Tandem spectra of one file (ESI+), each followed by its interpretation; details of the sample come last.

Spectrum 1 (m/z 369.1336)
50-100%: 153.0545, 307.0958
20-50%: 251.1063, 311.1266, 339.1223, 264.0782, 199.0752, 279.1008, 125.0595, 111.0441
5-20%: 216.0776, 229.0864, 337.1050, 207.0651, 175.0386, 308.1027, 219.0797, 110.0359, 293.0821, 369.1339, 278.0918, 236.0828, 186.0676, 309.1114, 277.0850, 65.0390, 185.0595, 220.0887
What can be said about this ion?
Likely formula C21H20O6 ([M+H]+, ion C21H21O6+). It comes off at 3.8 min.
Fragment ions: 65.0390: C5H5+; 110.0359: C6H6O2+•; 111.0441: C6H7O2+; 125.0595: C7H9O2+; 153.0545: C8H9O3+; 175.0386: C10H7O3+; 185.0595: C12H9O2+; 199.0752: C13H11O2+; 207.0651: C11H11O4+; 216.0776: C13H12O3+•; 219.0797: C16H11O+; 229.0864: C14H13O3+; 236.0828: C16H12O2+•; 251.1063: C17H15O2+; 264.0782: C17H12O3+•; 277.0850: C18H13O3+; 279.1008: C18H15O3+; 307.0958: C19H15O4+; 309.1114: C19H17O4+; 311.1266: C19H19O4+; 339.1223: C20H19O5+; 369.1339: C21H21O6+ (precursor)

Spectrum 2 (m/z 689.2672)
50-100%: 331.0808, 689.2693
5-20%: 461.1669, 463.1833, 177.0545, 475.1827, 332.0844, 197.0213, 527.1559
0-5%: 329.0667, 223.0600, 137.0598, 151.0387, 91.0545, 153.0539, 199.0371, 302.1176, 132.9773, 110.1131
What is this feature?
Ion formula probably C35H42N2NaO11+. Another ion of the same compound would help confirm this. It comes off at 3.7 min.
Fragment ions: 137.0598: C8H9O2+; 177.0545: C10H9O3+; 197.0213: C10H6NaO3+; 223.0600: C11H11O5+; 329.0667: C17H13O7+; 331.0808: C17H15O7+; 461.1669: C24H26N2NaO6+; 463.1833: C24H28N2NaO6+; 475.1827: C25H28N2NaO6+; 527.1559: C27H27O11+; 689.2693: C35H42N2NaO11+ (precursor)

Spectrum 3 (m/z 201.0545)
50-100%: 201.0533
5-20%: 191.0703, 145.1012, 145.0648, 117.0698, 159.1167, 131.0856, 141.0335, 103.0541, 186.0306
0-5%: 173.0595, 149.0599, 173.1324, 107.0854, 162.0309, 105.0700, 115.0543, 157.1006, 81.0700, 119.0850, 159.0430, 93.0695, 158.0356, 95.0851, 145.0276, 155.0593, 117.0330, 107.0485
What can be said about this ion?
Composition C12H9O3+; not identified further. It comes off at 3.9 min.

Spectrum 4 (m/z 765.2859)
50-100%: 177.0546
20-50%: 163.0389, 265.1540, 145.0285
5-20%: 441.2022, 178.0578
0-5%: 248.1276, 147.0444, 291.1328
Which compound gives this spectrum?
Likely formula C39H44N2O14 ([M+H]+, ion C39H45N2O14+). It comes off at 3.9 min.
Fragment ions: 145.0285: C9H5O2+; 163.0389: C9H7O3+; 177.0546: C10H9O3+; 265.1540: C14H21N2O3+; 441.2022: C24H29N2O6+

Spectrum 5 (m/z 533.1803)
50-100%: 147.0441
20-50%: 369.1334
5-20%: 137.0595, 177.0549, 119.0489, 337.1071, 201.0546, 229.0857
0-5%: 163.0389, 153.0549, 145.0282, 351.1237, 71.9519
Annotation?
Likely formula C30H28O9 ([M+H]+, ion C30H29O9+). It comes off at 3.7 min.
Fragment ions: 119.0489: C8H7O+; 137.0595: C8H9O2+; 147.0441: C9H7O2+; 153.0549: C8H9O3+; 163.0389: C9H7O3+; 177.0549: C10H9O3+; 201.0546: C12H9O3+; 229.0857: C14H13O3+; 337.1071: C20H17O5+; 369.1334: C21H21O6+

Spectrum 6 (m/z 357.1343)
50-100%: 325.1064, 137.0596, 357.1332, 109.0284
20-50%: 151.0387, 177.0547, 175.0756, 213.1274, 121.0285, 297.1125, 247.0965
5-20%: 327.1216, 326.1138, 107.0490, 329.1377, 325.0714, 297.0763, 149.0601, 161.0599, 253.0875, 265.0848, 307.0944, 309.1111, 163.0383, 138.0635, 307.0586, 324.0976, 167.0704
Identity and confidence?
Ion formula probably C20H21O6+. Another ion of the same compound would help confirm this. It comes off at 3.8 min.
Fragment ions: 107.0490: C7H7O+; 109.0284: C6H5O2+; 121.0285: C7H5O2+; 137.0596: C8H9O2+; 149.0601: C9H9O2+; 151.0387: C8H7O3+; 161.0599: C10H9O2+; 163.0383: C9H7O3+; 167.0704: C9H11O3+; 175.0756: C11H11O2+; 177.0547: C10H9O3+; 213.1274: C15H17O+; 247.0965: C14H15O4+; 297.0763: C17H13O5+; 297.1125: C18H17O4+; 309.1111: C19H17O4+; 325.1064: C19H17O5+; 326.1138: C19H18O5+•; 327.1216: C19H19O5+; 329.1377: C19H21O5+; 357.1332: C20H21O6+ (precursor)

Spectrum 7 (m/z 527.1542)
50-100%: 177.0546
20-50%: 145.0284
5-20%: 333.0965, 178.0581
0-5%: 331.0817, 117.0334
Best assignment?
Tentatively COc1ccc(C=CC(=O)OC2CC(O)(C(=O)O)CC(O)C2OC(=O)C=Cc2ccc(O)c(OC)c2)cc1O or a related isomer (C27H28O12, [M+H-H2O]+). It comes off at 3.9 min.
Candidates for C27H28O12 [M+H-H2O]+, with the chance of each: COc1ccc(C=CC(=O)OC2CC(O)(C(=O)O)CC(O)C2OC(=O)C=Cc2ccc(O)c(OC)c2)cc1O: 13%; 4,5-Diferuloylquinic acid, COc1cc(C=CC(=O)OC2CC(O)(C(=O)O)CC(O)C2OC(=O)C=Cc2ccc(O)c(OC)c2)ccc1O: 8%; other: 79%
Fragment ions: 145.0284: C9H5O2+; 177.0546: C10H9O3+; 333.0965: C17H17O7+

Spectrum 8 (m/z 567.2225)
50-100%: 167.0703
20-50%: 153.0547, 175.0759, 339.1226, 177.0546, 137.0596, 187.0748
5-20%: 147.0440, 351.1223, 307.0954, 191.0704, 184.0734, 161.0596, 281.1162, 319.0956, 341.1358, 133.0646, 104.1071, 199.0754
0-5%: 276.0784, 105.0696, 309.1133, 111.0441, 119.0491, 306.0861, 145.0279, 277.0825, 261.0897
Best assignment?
Ion formula probably C31H35O10+. It comes off at 3.9 min.
Fragment ions: 105.0696: C8H9+; 111.0441: C6H7O2+; 119.0491: C8H7O+; 133.0646: C9H9O+; 137.0596: C8H9O2+; 145.0279: C9H5O2+; 147.0440: C9H7O2+; 153.0547: C8H9O3+; 161.0596: C10H9O2+; 167.0703: C9H11O3+; 175.0759: C11H11O2+; 177.0546: C10H9O3+; 184.0734: C9H12O4+•; 187.0748: C12H11O2+; 191.0704: C11H11O3+; 199.0754: C13H11O2+; 281.1162: C18H17O3+; 307.0954: C19H15O4+; 319.0956: C20H15O4+; 339.1226: C20H19O5+; 351.1223: C21H19O5+

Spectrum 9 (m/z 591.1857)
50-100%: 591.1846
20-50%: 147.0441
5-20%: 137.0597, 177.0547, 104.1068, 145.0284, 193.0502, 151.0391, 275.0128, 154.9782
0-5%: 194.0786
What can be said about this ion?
Small ions: 104.1068 C5H14NO+. It comes off at 3.9 min.

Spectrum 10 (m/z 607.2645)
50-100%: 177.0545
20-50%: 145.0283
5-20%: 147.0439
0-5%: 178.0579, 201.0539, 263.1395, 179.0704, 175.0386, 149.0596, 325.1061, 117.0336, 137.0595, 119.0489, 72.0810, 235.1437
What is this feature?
Ion formula probably C33H39N2O9+. It comes off at 3.7 min.
Fragment ions: 145.0283: C9H5O2+; 147.0439: C9H7O2+; 177.0545: C10H9O3+

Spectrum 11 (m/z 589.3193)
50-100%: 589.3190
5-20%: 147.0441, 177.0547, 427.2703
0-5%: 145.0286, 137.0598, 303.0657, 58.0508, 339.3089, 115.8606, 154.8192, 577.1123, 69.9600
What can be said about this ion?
Tentative formulas, best first: C33H49O7S+ 0.56; C29H49O12+ 0.09. Top candidate: [M+H]+ of C33H48O7S. Assuming C33H49O7S+: fragments: 427.2703 C23H39O7+, 339.3089 C22H43S+, 303.0657 C19H11O4+, 177.0547 C10H9O3+, 147.0441 C9H7O2+, 145.0286 C9H5O2+, 137.0598 C8H9O2+. It comes off at 3.8 min.

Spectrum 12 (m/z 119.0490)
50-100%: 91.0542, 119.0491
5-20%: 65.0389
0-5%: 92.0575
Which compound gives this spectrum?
Composition C8H7O+; not identified further. It comes off at 3.8 min.
Candidates, with the chance of each: Phenylacetic acid, O=C(O)Cc1ccccc1 as [M+H-H2O]+: 30%; 4-ethenylidenecyclohexa-2,5-dien-1-one, C=C=C1C=CC(=O)C=C1 as [M+H]+: 4%; other: 66%
Fragment ions: 65.0389: C5H5+; 91.0542: C7H7+; 119.0491: C8H7O+ (precursor)

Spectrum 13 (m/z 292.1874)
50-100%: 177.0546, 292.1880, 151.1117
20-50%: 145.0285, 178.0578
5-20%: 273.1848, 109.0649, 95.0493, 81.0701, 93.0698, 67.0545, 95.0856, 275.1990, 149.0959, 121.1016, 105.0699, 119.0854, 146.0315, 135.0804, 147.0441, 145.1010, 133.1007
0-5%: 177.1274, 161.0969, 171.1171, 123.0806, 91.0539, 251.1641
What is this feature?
Small ions: 151.1117 C10H15O+, 121.1016 C9H13+, 109.0649 C7H9O+, 95.0856 C7H11+, 95.0493 C6H7O+, 93.0698 C7H9+, 81.0701 C6H9+, 67.0545 C5H7+. It comes off at 3.9 min.

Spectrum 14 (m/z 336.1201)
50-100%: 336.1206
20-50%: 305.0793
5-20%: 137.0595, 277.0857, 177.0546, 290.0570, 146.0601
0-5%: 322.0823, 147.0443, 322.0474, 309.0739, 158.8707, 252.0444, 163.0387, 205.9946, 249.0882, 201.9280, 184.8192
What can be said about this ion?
[M+Na]+ of C18H19NO4, probably feruloyltyramine, COc1cc(C=CC(=O)NCCc2ccc(O)cc2)ccc1O. Another ion of the same compound would help confirm this. It comes off at 3.7 min.
Fragment ions: 137.0595: C8H9O2+; 146.0601: C9H8NO+; 147.0443: C9H7O2+ coumaroyl acylium; 163.0387: C9H7O3+ caffeoyl acylium; 177.0546: C10H9O3+ feruloyl acylium; 249.0882: C15H14NaO2+; 277.0857: C18H13O3+; 305.0793: C17H14NaO4+; 336.1206: C18H19NNaO4+ (precursor)

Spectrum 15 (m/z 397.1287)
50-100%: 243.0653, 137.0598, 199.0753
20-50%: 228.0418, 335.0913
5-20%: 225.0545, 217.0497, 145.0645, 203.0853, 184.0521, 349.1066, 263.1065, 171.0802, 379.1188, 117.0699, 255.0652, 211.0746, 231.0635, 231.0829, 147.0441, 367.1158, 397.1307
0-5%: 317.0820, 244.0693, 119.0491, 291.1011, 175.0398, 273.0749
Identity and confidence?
Neutral losses: H2O to 379.1188. Tentative formulas, best first: C22H21O7+ 0.66. Assuming C22H21O7+: fragment formulas: 379.1188 C22H19O6+, 349.1066 C21H17O5+, 335.0913 C20H15O5+, 291.1011 C19H15O3+, 273.0749 C15H13O5+, 263.1065 C18H15O2+, 255.0652 C15H11O4+, 243.0653 C14H11O4+, 225.0545 C14H9O3+, 217.0497 C12H9O4+, 211.0746 C14H11O2+, 203.0853 C16H11+, 199.0753 C13H11O2+, 175.0398 C10H7O3+, 171.0802 C12H11O+, 147.0441 C9H7O2+, 145.0645 C10H9O+, 137.0598 C8H9O2+, 119.0491 C8H7O+, 117.0699 C9H9+. It comes off at 4.0 min.

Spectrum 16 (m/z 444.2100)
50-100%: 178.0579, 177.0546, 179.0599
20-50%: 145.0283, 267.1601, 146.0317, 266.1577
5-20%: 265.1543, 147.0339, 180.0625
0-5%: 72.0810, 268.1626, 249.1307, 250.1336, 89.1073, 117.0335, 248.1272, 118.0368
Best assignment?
No annotation. It comes off at 3.8 min.

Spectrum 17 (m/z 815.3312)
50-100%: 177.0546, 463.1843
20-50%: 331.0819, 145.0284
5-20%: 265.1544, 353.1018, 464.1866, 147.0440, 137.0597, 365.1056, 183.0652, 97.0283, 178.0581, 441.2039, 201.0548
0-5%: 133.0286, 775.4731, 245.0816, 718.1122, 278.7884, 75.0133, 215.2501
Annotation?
Ion formula probably C38H56N4NaO10S2+. Another ion of the same compound would help confirm this. It comes off at 3.8 min.
Fragment ions: 97.0283: C5H5O2+; 133.0286: C8H5O2+; 137.0597: C8H9O2+; 147.0440: C9H7O2+; 177.0546: C10H9O3+; 183.0652: C9H11O4+; 265.1544: C14H21N2O3+

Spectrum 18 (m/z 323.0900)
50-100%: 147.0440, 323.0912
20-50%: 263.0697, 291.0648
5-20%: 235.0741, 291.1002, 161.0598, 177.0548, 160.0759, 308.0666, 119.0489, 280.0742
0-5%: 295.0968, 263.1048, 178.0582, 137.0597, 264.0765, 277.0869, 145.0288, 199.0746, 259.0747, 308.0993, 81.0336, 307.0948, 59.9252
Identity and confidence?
Neutral losses: CH4O to 291.0648, C2H4O2 to 263.0697. Tentative formulas, best first: C11H19N2O7S+ 0.62; C14H16ClN4O3+ 0.11. Top candidate: [M+H]+ of C11H18N2O7S. Assuming C11H19N2O7S+: assigned ions: 295.0968 C10H19N2O6S+, 291.0648 C10H15N2O6S+, 263.0697 C9H15N2O5S+, 235.0741 C8H15N2O4S+, 177.0548 C10H9O3+, 161.0598 C10H9O2+, 160.0759 C10H10NO+, 147.0440 C9H7O2+, 119.0489 C8H7O+. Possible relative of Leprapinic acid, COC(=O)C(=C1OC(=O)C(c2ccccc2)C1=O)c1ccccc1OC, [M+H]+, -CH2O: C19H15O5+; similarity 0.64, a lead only. It comes off at 3.9 min.

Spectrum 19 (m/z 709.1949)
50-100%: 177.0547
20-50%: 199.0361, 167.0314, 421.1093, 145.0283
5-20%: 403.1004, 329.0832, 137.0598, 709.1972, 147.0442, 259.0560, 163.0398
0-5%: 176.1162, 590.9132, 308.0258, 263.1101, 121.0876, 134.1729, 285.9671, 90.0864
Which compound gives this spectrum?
Tentatively COc1cc(C=CC(=O)OCC2OC(COC(C)=O)(OC3OC(COC(C)=O)C(OC(C)=O)C(O)C3OC(C)=O)C(O)C2O)ccc1O or a related isomer (C30H38O18, [M+Na]+). Likely class: Carboxylic acids and derivatives. It comes off at 3.8 min.
Candidates for C30H38O18 [M+Na]+, with the chance of each: COc1cc(C=CC(=O)OC2C(O)C(CO)OC2(COC(C)=O)OC2OC(COC(C)=O)C(O)C(OC(C)=O)C2OC(C)=O)ccc1O: 19%; COc1cc(C=CC(=O)OCC2OC(COC(C)=O)(OC3OC(COC(C)=O)C(OC(C)=O)C(O)C3OC(C)=O)C(O)C2O)ccc1O: 17%; other: 64%
Fragment ions: 137.0598: C8H9O2+; 145.0283: C9H5O2+; 147.0442: C9H7O2+; 163.0398: C9H7O3+; 167.0314: C6H8NaO4+; 177.0547: C10H9O3+; 199.0361: C10H8NaO3+; 263.1101: C9H20NaO7+; 329.0832: C12H18NaO9+; 403.1004: C18H20NaO9+; 421.1093: C18H22NaO10+; 709.1972: C30H38NaO18+ (precursor)

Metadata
Source given for the study: C57BL/6N
Instrument: Q Exactive
Preparation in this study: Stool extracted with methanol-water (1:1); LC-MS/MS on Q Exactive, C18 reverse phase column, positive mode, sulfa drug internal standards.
This injection: time: pre sleep deprivation; method: C18 reverse phase, positive mode, Q Exactive; latitude and longitude as deposited: 42.06 N, 87.67 W; material: rodent bedding; extract: methanol-water (1:1)
Study: ONR Primary - Stool
